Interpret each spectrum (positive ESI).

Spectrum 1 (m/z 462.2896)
tall (over 30%):
104.053 [C4H10NS+] 133.032 [C5H9O2S+] 150.058 [C5H12NO2S+]
medium (10 to 30%):
56.050 [C3H6N+]
short (up to 10%):
97.101 [C7H13+] 99.080 102.055 [C4H8NO2+] 125.096 [C8H13O+] 151.062 189.112 [C9H17O4+]
-> Tentative composition C23H44NO6S+. (p = 0.72). tR 179 s.

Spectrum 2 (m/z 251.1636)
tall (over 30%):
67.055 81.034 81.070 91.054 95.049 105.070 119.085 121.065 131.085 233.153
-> Precursor loses H2O to 233.153. Small ions: 131.085 C10H11+, 119.085 C9H11+, 105.070 C8H9+, 91.054 C7H7+, 81.070 C6H9+, 67.055 C5H7+. Commonly read as 91.054 (benzyl or tropylium), though other structures fit. No confident formula. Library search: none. tR 179 s.

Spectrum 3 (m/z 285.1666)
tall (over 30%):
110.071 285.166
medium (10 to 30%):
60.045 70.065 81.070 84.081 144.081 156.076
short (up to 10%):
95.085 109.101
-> Small ions: 144.081 C10H10N+, 109.101 C8H13+, 95.085 C7H11+, 84.081 C5H10N+, 81.070 C6H9+, 70.065 C4H8N+, 60.045 C2H6NO+. Commonly read as 84.081 (lysine or pipecolate immonium), 70.065 (proline immonium), though other structures fit. No confident formula. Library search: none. tR 179 s.

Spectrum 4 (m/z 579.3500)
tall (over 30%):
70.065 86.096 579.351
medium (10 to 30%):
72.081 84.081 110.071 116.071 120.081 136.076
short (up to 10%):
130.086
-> Small ions: 120.081 C8H10N+, 116.071 C5H10NO2+, 86.096 C5H12N+, 84.081 C5H10N+, 72.081 C4H10N+, 70.065 C4H8N+. Commonly read as 120.081 (phenylalanine immonium), 86.096 (leucine or isoleucine immonium), 84.081 (lysine or pipecolate immonium), though other structures fit. No confident formula. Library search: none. tR 180 s.

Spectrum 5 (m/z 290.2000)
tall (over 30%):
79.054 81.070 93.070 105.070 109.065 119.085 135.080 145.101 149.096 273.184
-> Small ions: 81.070 C6H9+, 79.054 C6H7+. No confident formula. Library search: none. tR 182 s.

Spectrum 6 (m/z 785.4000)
tall (over 30%):
132.084 [C6H14NS+]
medium (10 to 30%):
70.065 [C4H8N+] 84.081 [C5H10N+] 213.123 288.137 387.206
short (up to 10%):
86.097 [C5H12N+] 133.088 260.143 573.284
-> C38H57N8O8S+; most likely C38H56N8O8S as [M+H]+. No structure assigned. (p = 0.78). tR 182 s.
Possible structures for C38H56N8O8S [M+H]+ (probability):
- CSCCC(C(=O)NC(CCC(N)=O)C(=O)NC(C(=O)NC(Cc1c[nH]c2ccccc12)C(=O)N1CCCC1C(=O)N1CCCC1C(=O)O)C(C)C)N(C)C (in silico) (10%)
- something else (90%)

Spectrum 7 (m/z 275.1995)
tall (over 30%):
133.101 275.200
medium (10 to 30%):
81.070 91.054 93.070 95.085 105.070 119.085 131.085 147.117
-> Small ions: 147.117 C11H15+, 131.085 C10H11+, 119.085 C9H11+, 105.070 C8H9+, 95.085 C7H11+, 93.070 C7H9+, 91.054 C7H7+, 81.070 C6H9+. Commonly read as 91.054 (benzyl or tropylium), though other structures fit. No confident formula. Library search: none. tR 185 s.

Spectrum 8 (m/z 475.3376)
tall (over 30%):
84.081 [C5H10N+] 130.086 [C6H12NO2+] 139.112 [C9H15O+] 147.113 [C6H15N2O2+] 173.117 [C9H17O3+] 189.124 [C8H17N2O3+] 271.201 [C14H27N2O3+] 293.210 311.221 [C18H31O4+]
medium (10 to 30%):
128.071 [C6H10NO2+]
-> Tentative composition C24H47N2O7+. (p = 0.59). tR 185 s.

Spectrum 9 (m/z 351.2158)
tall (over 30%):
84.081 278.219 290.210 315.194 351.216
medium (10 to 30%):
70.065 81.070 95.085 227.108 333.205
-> Precursor loses H2O to 333.205, 2 H2O to 315.194. Small ions: 95.085 C7H11+, 84.081 C5H10N+, 81.070 C6H9+, 70.065 C4H8N+. Commonly read as 84.081 (lysine or pipecolate immonium), 70.065 (proline immonium), though other structures fit. No confident formula. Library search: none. tR 185 s.

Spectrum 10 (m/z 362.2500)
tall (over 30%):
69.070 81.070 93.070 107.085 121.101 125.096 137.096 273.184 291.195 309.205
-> Small ions: 107.085 C8H11+, 93.070 C7H9+, 81.070 C6H9+, 69.070 C5H9+. No confident formula. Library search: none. tR 186 s.

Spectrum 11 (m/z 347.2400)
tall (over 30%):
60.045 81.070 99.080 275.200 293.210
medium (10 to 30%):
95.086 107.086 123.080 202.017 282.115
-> Small ions: 107.086 C8H11+, 95.086 C7H11+, 81.070 C6H9+, 60.045 C2H6NO+. No confident formula. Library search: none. tR 186 s.

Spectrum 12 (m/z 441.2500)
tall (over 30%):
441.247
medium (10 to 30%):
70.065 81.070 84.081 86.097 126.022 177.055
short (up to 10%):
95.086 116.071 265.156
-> Small ions: 116.071 C5H10NO2+, 95.086 C7H11+, 86.097 C5H12N+, 84.081 C5H10N+, 81.070 C6H9+, 70.065 C4H8N+. Commonly read as 86.097 (leucine or isoleucine immonium), 84.081 (lysine or pipecolate immonium), 70.065 (proline immonium), though other structures fit. Candidate ion formulas, none certain: C24H33N4O4+ 0.09. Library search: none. tR 187 s.

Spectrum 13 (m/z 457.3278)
tall (over 30%):
70.065 [C4H8N+] 84.081 [C5H10N+] 86.096 [C5H12N+] 109.101 [C8H13+] 130.086 [C6H12NO2+] 139.112 [C9H15O+] 147.113 [C6H15N2O2+] 155.011 173.117 [C9H17O3+] 293.210 [C18H29O3+]
-> Tentative composition C24H45N2O6+. (p = 0.56). tR 187 s.

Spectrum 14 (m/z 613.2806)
tall (over 30%):
126.022 [C2H8NO3S+] 337.252 462.267 [C22H40NO9+] 463.270 480.277 [C22H42NO10+]
medium (10 to 30%):
208.064 [C7H14NO4S+] 209.132 227.143 [C16H19O+] 319.241 498.288
-> Tentatively 3-Sulfocholyltaurine, CC(CCC(=O)NCCS(=O)(=O)O)C1CCC2C3C(O)CC4CC(OS(=O)(=O)O)CCC4(C)C3CC(O)C12C or a related isomer (C26H45NO10S2, [M+NH4]+). Class: Steroids and steroid derivatives. (p = 0.52). tR 187 s.
Possible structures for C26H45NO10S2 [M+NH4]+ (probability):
- 3-Sulfocholyltaurine, CC(CCC(=O)NCCS(=O)(=O)O)C1CCC2C3C(O)CC4CC(OS(=O)(=O)O)CCC4(C)C3CC(O)C12C (28%)
- CC(CCC(=O)NCCS(=O)(=O)O)C1CCC2C3C(OS(=O)(=O)O)CC4CC(O)CCC4(C)C3CC(O)C12C (14%)
- CC(CCC(=O)NCCS(=O)(=O)O)C1CCC2C3C(O)CC4CC(O)CCC4(C)C3CC(OS(=O)(=O)O)C12C (in silico) (3%)
- something else (55%)

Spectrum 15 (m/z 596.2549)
tall (over 30%):
126.022 [C2H8NO3S+] 319.241 [C24H31+] 337.252 [C24H33O+] 462.267 [C22H40NO9+] 463.270
medium (10 to 30%):
208.064 [C7H14NO4S+] 209.132 [C16H17+] 213.164 [C16H21+] 227.143 [C16H19O+] 338.255
-> Tentatively 3-Sulfocholyltaurine, CC(CCC(=O)NCCS(=O)(=O)O)C1CCC2C3C(O)CC4CC(OS(=O)(=O)O)CCC4(C)C3CC(O)C12C or a related isomer (C26H45NO10S2, [M+H]+). Class: Steroids and steroid derivatives. (p = 0.52). tR 187 s.
Possible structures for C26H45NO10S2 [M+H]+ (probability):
- 3-Sulfocholyltaurine, CC(CCC(=O)NCCS(=O)(=O)O)C1CCC2C3C(O)CC4CC(OS(=O)(=O)O)CCC4(C)C3CC(O)C12C (40%)
- CC(CCC(=O)NCCS(=O)(=O)O)C1CCC2C3C(OS(=O)(=O)O)CC4CC(O)CCC4(C)C3CC(O)C12C (13%)
- CC(CCC(=O)NCCS(=O)(=O)O)C1CCC2C3C(OS(=O)(=O)O)C(O)C4CC(O)CCC4(C)C3CCC12C (6%)
- something else (41%)

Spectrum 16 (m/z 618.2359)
tall (over 30%):
148.004
medium (10 to 30%):
395.255 484.249 502.259 520.270 [C26H43NNaO6S+]
short (up to 10%):
396.259 485.252 503.262 521.272 538.280 [C26H45NNaO7S+]
-> Tentatively 3-Sulfocholyltaurine, CC(CCC(=O)NCCS(=O)(=O)O)C1CCC2C3C(O)CC4CC(OS(=O)(=O)O)CCC4(C)C3CC(O)C12C or a related isomer (C26H45NO10S2, [M+Na]+). Class: Steroids and steroid derivatives. (p = 0.52). tR 188 s.
Possible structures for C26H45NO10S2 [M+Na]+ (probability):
- 3-Sulfocholyltaurine, CC(CCC(=O)NCCS(=O)(=O)O)C1CCC2C3C(O)CC4CC(OS(=O)(=O)O)CCC4(C)C3CC(O)C12C (14%)
- CC(CCC(=O)NCCS(=O)(=O)O)C1CCC2C3C(OS(=O)(=O)O)CC4CC(O)CCC4(C)C3CC(O)C12C (9%)
- CC(CCC(=O)NCCS(=O)(=O)O)C1CCC2C3C(OS(=O)(=O)O)C(O)C4CC(O)CCC4(C)C3CCC12C (7%)
- something else (70%)

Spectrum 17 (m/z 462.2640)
tall (over 30%):
126.022 [C2H8NO3S+] 209.132 [C16H17+] 319.241 [C24H31+] 337.252 [C24H33O+] 462.267 [C26H40NO4S+ (precursor)]
medium (10 to 30%):
199.148 [C15H19+] 208.064 [C7H14NO4S+] 213.164 [C16H21+] 227.143 [C16H19O+] 338.256
-> Tentative composition C26H40NO4S+. May be an in-source fragment. (p = 0.64). tR 189 s.

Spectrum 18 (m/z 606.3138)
tall (over 30%):
206.117 [C12H16NO2+] 277.190 [C16H25N2O2+]
medium (10 to 30%):
107.049 [C7H7O+] 207.121 424.259 [C25H34N3O3+] 440.254 [C25H34N3O4+] 458.265 [C25H36N3O5+]
short (up to 10%):
72.081 [C4H10N+] 222.112 [C12H16NO3+] 278.193
-> Tentative composition C34H44N3O7+. (p = 0.62). tR 190 s.
Possible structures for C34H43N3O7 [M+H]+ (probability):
- O=C(CCc1ccc(O)cc1)NCCCCN(CCCNC(=O)CCc1ccc(O)cc1)C(=O)CCc1ccc(O)c(O)c1 (in silico) (6%)
- O=C(CCc1ccc(O)c(O)c1)NCCCCN(CCCNC(=O)CCc1ccc(O)cc1)C(=O)CCc1ccc(O)cc1 (in silico) (4%)
- something else (90%)

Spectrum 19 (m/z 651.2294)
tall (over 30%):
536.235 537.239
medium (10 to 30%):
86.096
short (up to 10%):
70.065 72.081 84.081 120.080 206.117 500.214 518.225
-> Small ions: 86.096 C5H12N+, 70.065 C4H8N+. No confident formula. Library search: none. tR 190 s.

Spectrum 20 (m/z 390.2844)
tall (over 30%):
104.071 [C4H10NO2+]
medium (10 to 30%):
86.060 [C4H8NO+] 149.023 [C8H5O3+] 390.285 [C20H40NO6+ (precursor)]
short (up to 10%):
71.086 [C5H11+] 81.070 [C6H9+] 88.076 [C4H10NO+] 204.160 [C10H22NO3+] 273.185 [C18H25O2+] 291.195 [C18H27O3+]
-> Tentative composition C20H40NO6+. This scan alone may not settle the call. (p = 0.70). tR 191 s.

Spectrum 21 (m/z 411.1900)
tall (over 30%):
147.044 [C9H7O2+ coumaroyl acylium] 177.055 [C10H9O3+ feruloyl acylium]
medium (10 to 30%):
145.028 [C9H5O2+] 178.058 235.144 [C13H19N2O2+ from *NCCCCNC(=O)C=Cc1ccc(O)cc1] 265.154 [C14H21N2O3+]
short (up to 10%):
125.096 [C8H13O+] 189.112 [C9H17O4+] 218.118 [C13H16NO2+ from *CCCCNC(=O)C=Cc1ccc(O)cc1] 277.216
-> [M+H]+ of C23H26N2O5, probably COc1cc(C=CC(=O)NCCCCNC(=O)C=Cc2ccc(O)cc2)ccc1O. Class: Cinnamic acids and derivatives. (p = 0.71). tR 192 s.
Possible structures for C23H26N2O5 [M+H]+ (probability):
- COc1cc(C=CC(=O)NCCCCNC(=O)C=Cc2ccc(O)cc2)ccc1O (71%)
- Coumaroyl feruloylputrescine, COc1cc(C=CC(=O)N(CCCCN)C(=O)C=Cc2ccc(O)cc2)ccc1O (4%)
- something else (25%)

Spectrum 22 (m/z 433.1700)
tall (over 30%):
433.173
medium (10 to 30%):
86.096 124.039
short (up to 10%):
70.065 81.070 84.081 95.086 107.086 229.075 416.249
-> Small ions: 107.086 C8H11+, 95.086 C7H11+, 86.096 C5H12N+, 84.081 C5H10N+, 81.070 C6H9+, 70.065 C4H8N+. Commonly read as 86.096 (leucine or isoleucine immonium), 84.081 (lysine or pipecolate immonium), 70.065 (proline immonium), though other structures fit. No confident formula. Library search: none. tR 193 s.

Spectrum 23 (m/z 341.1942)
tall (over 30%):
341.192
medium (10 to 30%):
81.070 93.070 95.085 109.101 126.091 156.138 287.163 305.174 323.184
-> Precursor loses H2O to 323.184, 2 H2O to 305.174, 3 H2O to 287.163. Small ions: 109.101 C8H13+, 95.085 C7H11+, 93.070 C7H9+, 81.070 C6H9+. No confident formula. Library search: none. tR 194 s.

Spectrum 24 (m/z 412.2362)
tall (over 30%):
67.055 [C5H7+] 71.086 [C5H11+] 81.070 [C6H9+] 95.085 [C7H11+] 99.080 [C6H11O+] 177.055 [C10H9O3+] 277.216 279.231
medium (10 to 30%):
151.112 [C10H15O+] 189.112 [C9H17O4+]
-> Tentative composition C18H38NO7S+. This scan alone may not settle the call. (p = 0.69). tR 195 s.

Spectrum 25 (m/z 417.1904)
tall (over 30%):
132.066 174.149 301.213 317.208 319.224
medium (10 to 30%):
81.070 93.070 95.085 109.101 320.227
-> Small ions: 132.066 C5H10NO3+, 109.101 C8H13+, 95.085 C7H11+, 93.070 C7H9+, 81.070 C6H9+. No confident formula. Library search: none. tR 195 s.

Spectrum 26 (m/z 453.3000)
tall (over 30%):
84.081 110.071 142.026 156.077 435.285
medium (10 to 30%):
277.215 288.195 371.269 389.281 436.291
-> Small ions: 84.081 C5H10N+. Commonly read as 84.081 (lysine or pipecolate immonium), though other structures fit. No confident formula. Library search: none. tR 195 s.

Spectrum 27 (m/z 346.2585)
tall (over 30%):
60.045
medium (10 to 30%):
160.133 [C8H18NO2+] 173.117 [C9H17O3+] 346.259 [C18H36NO5+ (precursor)]
short (up to 10%):
139.112 [C9H15O+] 142.123 155.107 [C9H15O2+] 211.133 232.154 [C11H22NO4+] 293.210
-> Tentative composition C18H36NO5+. This scan alone may not settle the call. (p = 0.89). tR 196 s.

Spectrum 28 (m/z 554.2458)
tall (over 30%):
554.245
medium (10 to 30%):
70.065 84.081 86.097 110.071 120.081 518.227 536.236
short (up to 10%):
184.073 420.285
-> Precursor loses H2O to 536.236, 2 H2O to 518.227. Small ions: 120.081 C8H10N+, 86.097 C5H12N+, 84.081 C5H10N+, 70.065 C4H8N+. Commonly read as 120.081 (phenylalanine immonium), 84.081 (lysine or pipecolate immonium), 70.065 (proline immonium), though other structures fit. No confident formula. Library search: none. tR 196 s.

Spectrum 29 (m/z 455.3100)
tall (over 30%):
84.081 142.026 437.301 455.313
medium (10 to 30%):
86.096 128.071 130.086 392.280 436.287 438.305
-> Precursor loses H2O to 437.301. Small ions: 86.096 C5H12N+, 84.081 C5H10N+. Commonly read as 86.096 (leucine or isoleucine immonium), 84.081 (lysine or pipecolate immonium), though other structures fit. No confident formula. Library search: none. tR 197 s.

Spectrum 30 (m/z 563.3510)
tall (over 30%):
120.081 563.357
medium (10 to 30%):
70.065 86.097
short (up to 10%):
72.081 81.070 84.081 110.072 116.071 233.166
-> Small ions: 120.081 C8H10N+, 116.071 C5H10NO2+, 86.097 C5H12N+, 84.081 C5H10N+, 81.070 C6H9+, 72.081 C4H10N+, 70.065 C4H8N+. Commonly read as 120.081 (phenylalanine immonium), 86.097 (leucine or isoleucine immonium), 84.081 (lysine or pipecolate immonium), though other structures fit. Candidate ion formulas, none certain: C31H51N2O5S+ 0.18. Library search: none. tR 201 s.

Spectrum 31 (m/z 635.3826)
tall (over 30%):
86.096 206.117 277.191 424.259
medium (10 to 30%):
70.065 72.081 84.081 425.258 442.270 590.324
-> Precursor loses C2H7N to 590.324. Small ions: 86.096 C5H12N+, 84.081 C5H10N+, 72.081 C4H10N+, 70.065 C4H8N+. Commonly read as 86.096 (leucine or isoleucine immonium), 70.065 (proline immonium), though other structures fit. No confident formula. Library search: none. tR 201 s.

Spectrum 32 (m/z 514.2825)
tall (over 30%):
126.022 [C2H8NO3S+] 353.247 [C24H33O2+] 478.262 [C26H40NO5S+]
medium (10 to 30%):
133.101 208.064 [C7H14NO4S+] 229.159 [C16H21O+] 243.174 [C17H23O+] 335.237 [C24H31O+] 354.251 479.265
-> [M+H]+ of C26H43NO7S; probably CC(CCC(=O)NCCS(=O)(=O)O)C1CCC2C3C(O)CC4CC(=O)CCC4(C)C3CC(O)C12C or a near isomer. Class: Steroids and steroid derivatives. (p = 0.72). tR 202 s.

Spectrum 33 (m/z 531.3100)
tall (over 30%):
126.022 [C2H8NO3S+] 353.247 478.262 [C26H40NO5S+] 479.266
medium (10 to 30%):
208.064 [C7H14NO4S+] 229.158 [C16H21O+] 243.174 [C17H23O+] 335.237 460.251 [C26H38NO4S+] 496.274 [C26H42NO6S+]
-> Tentative composition C26H47N2O7S+. Class: Steroids and steroid derivatives. (p = 0.67). tR 202 s.
Possible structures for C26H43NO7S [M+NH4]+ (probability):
- CC(CCC(=O)NCCS(=O)(=O)O)C1CCC2C3C(=O)C(O)C4CC(O)CCC4(C)C3CCC12C (in silico) (14%)
- something else (86%)

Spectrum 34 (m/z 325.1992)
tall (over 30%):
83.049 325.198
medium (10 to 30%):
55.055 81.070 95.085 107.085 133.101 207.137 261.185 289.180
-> Precursor loses 2 H2O to 289.180, CH2O2 + H2O to 261.185. Small ions: 107.085 C8H11+, 95.085 C7H11+, 81.070 C6H9+, 55.055 C4H7+. No confident formula. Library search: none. tR 202 s.

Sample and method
Species: Mus musculus
MS platform: Q Exactive
Preparation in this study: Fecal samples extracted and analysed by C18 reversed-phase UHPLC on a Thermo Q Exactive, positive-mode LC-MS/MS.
Run details: medium: regular chow diet; time: before sleep disruption; strain: C57BL/6N; treatment: sleep disruption; method: C18 RP UHPLC, Q Exactive, positive mode; latitude and longitude as deposited: 42.06 N, 87.67 W; material: feces
Dataset: ONR MouseStudy
Tags: Sleep Disruption
MassIVE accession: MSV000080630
